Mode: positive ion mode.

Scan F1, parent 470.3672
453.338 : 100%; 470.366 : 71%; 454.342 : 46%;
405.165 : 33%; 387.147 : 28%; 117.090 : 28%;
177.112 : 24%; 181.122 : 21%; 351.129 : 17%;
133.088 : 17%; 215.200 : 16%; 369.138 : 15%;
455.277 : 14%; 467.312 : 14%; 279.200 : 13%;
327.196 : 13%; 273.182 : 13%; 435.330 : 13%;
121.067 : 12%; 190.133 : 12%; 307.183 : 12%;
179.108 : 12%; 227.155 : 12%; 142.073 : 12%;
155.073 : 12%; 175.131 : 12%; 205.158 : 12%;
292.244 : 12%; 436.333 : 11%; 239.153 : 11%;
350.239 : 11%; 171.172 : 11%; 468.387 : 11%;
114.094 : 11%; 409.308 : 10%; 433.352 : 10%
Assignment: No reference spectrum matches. No confident formula. Neutral losses: H2O + NH3 to 435.330. Retention time: 5.8 min.

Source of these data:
Organism or sample type: Homo sapiens
MS platform: maXis
Preparation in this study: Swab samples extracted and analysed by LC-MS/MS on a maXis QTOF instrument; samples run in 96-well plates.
Material: skin of right hand
Title: Amazon skin and environmental samples
